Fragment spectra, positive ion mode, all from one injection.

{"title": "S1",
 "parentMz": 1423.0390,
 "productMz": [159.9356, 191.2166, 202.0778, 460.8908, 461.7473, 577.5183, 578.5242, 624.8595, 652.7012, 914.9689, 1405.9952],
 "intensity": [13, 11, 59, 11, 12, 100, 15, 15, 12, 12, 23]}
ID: Ion formula probably C77H150NO17P2+. This scan alone may not settle the call. Much of the strong signal is not assigned to this ion. RT 10.8 min. Energy setting: 21.

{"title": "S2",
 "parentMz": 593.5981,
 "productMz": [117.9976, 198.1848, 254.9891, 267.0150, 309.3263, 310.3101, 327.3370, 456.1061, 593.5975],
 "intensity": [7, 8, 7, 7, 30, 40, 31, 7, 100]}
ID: Tentatively CCCCCCCCCCCCCCCCCC(=O)NCCNC(=O)CCCCCCCCCCCCCCCCC or a related isomer (C38H76N2O2, [M+H]+). Likely class: Fatty Acyls. Estimated probability 0.51. RT 10.9 min. Energy setting: 21.
Fragment ions: 593.5975 = C38H77N2O2+ (precursor) | 327.3370 = C20H43N2O+ | 310.3101 = C20H40NO+ | 309.3263 = C20H41N2+ | 198.1848 = C12H24NO+
Ranked candidates for C38H76N2O2 [M+H]+: CCCCCCCCCCCCCCCCCC(=O)NCCNC(=O)CCCCCCCCCCCCCCCCC 0.38 | something else 0.62

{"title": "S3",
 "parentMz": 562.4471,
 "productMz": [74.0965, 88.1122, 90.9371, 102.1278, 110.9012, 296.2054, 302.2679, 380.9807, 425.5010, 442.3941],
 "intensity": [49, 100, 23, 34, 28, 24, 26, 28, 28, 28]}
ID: Ranked ion formulas (unconfirmed): C34H60NO5+ (score 0.32, explains 39%). RT 10.9 min. Energy setting: 21.

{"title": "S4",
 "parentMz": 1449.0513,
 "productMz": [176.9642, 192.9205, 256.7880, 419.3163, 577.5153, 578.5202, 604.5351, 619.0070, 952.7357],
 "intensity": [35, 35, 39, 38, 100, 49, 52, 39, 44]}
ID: Ion formula probably C79H152NO17P2+. This scan alone may not settle the call. Much of the strong signal is not assigned to this ion. RT 11.0 min. Energy setting: 21.

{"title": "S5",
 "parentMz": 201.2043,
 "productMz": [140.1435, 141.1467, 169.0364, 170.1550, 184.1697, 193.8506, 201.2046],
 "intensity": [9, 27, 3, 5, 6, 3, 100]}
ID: Composition C12H26NO+; not identified further. What was isolated is the M+1 isotope of that ion. RT 11.1 min. Energy setting: 21.

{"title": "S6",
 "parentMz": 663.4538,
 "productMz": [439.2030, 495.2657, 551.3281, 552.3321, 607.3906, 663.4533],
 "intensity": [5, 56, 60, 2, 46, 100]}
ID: Likely Tris(2,4-di-tert-butylphenyl)phosphate, CC(C)(C)c1ccc(OP(=O)(Oc2ccc(C(C)(C)C)cc2C(C)(C)C)Oc2ccc(C(C)(C)C)cc2C(C)(C)C)c(C(C)(C)C)c1 (C42H63O4P, [M+H]+). Likely class: Organic phosphoric acids and derivatives. Estimated probability 0.81. RT 11.2 min. Energy setting: 21.
Fragment ions: 663.4533 = C42H64O4P+ (precursor) | 607.3906 = C38H56O4P+ | 551.3281 = C34H48O4P+ | 495.2657 = C30H40O4P+ | 439.2030 = C26H32O4P+
Ranked candidates for C42H63O4P [M+H]+: Tris(2,4-di-tert-butylphenyl)phosphate, CC(C)(C)c1ccc(OP(=O)(Oc2ccc(C(C)(C)C)cc2C(C)(C)C)Oc2ccc(C(C)(C)C)cc2C(C)(C)C)c(C(C)(C)C)c1 0.81 | something else 0.19

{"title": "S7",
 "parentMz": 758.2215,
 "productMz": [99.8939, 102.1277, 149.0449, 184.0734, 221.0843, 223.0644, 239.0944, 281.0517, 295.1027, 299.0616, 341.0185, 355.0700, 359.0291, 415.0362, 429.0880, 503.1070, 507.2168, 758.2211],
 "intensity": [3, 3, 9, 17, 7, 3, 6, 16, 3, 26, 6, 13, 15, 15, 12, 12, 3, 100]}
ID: Unknown. RT 11.2 min. Energy setting: 21.

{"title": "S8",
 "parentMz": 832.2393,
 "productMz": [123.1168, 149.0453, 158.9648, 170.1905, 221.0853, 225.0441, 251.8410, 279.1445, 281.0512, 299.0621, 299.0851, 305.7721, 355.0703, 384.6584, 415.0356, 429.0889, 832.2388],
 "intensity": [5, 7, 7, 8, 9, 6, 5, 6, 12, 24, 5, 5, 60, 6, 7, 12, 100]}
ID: Not annotated. RT 11.2 min. Energy setting: 21.

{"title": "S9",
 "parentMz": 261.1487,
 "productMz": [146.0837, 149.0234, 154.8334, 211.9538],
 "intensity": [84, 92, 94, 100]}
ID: Composition C16H21O3+; not identified further. Another ion of the same compound would help confirm this. RT 11.3 min. Energy setting: 21.

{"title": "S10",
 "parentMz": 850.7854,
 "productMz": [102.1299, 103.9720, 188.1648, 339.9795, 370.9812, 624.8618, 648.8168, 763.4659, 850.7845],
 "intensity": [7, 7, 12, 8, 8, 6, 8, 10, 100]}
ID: Ion formula probably C53H104NO6+. This scan alone may not settle the call. RT 11.4 min. Energy setting: 21.

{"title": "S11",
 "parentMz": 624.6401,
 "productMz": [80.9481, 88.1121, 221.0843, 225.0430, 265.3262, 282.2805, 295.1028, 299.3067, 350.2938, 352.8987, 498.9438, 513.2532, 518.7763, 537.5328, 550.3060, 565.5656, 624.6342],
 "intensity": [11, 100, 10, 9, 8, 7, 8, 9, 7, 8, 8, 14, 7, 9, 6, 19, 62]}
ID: Neutral losses: C3H9N to 565.5656. RT 11.4 min. Energy setting: 21.

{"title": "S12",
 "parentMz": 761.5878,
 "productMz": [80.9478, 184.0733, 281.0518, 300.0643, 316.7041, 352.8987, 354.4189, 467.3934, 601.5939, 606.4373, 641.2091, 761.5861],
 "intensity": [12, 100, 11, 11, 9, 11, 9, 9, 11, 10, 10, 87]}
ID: Probably PC 34:1, C42H82NO8P, as [M+H]+. What was isolated is the M+1 isotope of that ion. Estimated probability 0.90. RT 11.4 min. Energy setting: 21.

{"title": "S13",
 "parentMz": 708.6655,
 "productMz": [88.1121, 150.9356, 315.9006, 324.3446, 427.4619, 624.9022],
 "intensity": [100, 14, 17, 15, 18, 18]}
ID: Ranked ion formulas (unconfirmed): C48H86NO2+ (score 0.26, explains 33%). RT 11.6 min. Energy setting: 21.

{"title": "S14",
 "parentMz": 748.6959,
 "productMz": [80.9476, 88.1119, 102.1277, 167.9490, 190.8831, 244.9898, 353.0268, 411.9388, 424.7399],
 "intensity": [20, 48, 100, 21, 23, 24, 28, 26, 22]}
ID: No annotation. RT 11.7 min. Energy setting: 21.

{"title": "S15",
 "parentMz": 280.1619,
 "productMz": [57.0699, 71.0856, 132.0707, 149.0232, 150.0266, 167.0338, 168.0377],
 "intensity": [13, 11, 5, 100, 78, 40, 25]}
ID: Tentatively MEHP, CCCCC(CC)COC(=O)c1ccccc1C(=O)O (C16H22O4, [M+H]+). Likely class: Benzene and substituted derivatives. What was isolated is the M+1 isotope of that ion. Estimated probability 0.57. RT 11.8 min. Energy setting: 21.

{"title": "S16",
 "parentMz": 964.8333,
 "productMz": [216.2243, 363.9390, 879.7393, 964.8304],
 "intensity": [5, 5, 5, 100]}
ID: Ion formula probably C62H110NO6+. RT 11.9 min. Energy setting: 21.

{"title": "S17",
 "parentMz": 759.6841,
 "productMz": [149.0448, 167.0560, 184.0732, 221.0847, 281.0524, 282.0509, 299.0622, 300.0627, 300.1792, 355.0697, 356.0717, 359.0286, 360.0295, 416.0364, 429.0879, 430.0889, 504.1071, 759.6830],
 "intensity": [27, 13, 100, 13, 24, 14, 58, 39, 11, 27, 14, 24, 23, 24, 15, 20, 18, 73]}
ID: Unknown. RT 11.9 min. Energy setting: 21.

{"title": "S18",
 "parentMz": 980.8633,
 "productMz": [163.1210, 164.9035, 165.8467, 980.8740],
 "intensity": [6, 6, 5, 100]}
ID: Ion formula probably C61H115NNaO6+. Another ion of the same compound would help confirm this. RT 12.0 min. Energy setting: 21.

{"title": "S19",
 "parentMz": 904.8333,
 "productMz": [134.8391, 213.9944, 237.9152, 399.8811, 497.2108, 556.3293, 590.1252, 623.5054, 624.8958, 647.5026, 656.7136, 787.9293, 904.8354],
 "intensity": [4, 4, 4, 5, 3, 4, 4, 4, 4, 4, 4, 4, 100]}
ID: Ion formula probably C57H110NO6+. This scan alone may not settle the call. RT 12.1 min. Energy setting: 21.

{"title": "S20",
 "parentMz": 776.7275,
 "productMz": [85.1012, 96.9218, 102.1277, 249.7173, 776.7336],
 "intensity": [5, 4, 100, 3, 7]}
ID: Not annotated. RT 12.1 min. Energy setting: 21.

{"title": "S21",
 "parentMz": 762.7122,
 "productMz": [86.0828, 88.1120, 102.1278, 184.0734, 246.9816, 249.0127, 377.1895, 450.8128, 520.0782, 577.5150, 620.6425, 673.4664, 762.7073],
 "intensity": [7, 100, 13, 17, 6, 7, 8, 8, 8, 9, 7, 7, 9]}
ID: No annotation. RT 12.1 min. Energy setting: 21.

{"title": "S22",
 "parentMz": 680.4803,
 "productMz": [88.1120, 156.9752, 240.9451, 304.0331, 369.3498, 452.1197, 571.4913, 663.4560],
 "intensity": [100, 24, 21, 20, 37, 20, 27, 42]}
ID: Composition C42H67NO4P+; not identified further. Another ion of the same compound would help confirm this. RT 12.2 min. Energy setting: 21.

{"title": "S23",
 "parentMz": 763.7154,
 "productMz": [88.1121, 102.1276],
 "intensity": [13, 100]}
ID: No confident match or formula. RT 12.2 min. Energy setting: 21.

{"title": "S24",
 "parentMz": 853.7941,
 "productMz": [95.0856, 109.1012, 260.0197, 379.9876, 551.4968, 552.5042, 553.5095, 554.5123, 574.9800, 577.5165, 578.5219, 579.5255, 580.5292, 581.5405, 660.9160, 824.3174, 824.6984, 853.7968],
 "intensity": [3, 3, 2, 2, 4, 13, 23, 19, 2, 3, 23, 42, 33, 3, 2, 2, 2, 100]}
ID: No confident match or formula. RT 12.2 min. Energy setting: 21.

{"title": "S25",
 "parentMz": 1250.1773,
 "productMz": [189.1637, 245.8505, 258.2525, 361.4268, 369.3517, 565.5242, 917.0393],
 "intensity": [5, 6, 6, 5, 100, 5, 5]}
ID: Tentatively Cholesteryl palmitate, CCCCCCCCCCCCCCCC(=O)OC1CCC2(C)C(=CCC3C2CCC2(C)C(C(C)CCCC(C)C)CCC32)C1 or a related isomer (C43H76O2, [2M+H]+). Likely class: Steroids and steroid derivatives. Another ion of the same compound would help confirm this. Estimated probability 0.55. RT 12.2 min. Energy setting: 21.
Fragment ions: 369.3517 = C27H45+ | 189.1637 = C14H21+

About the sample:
Sample origin: Homo sapiens; human cytomegalovirus
Instrument: Thermo Orbitrap Exploris 240
This injection: dose: 100 ug/mL; treatment: HCMV infection with phosphonoacetic acid; material: cultured primary fibroblast cells; time: 72 hours post infection; strain: primary human foreskin fibroblasts (HFF); method: positive mode, reversed phase C18
Study: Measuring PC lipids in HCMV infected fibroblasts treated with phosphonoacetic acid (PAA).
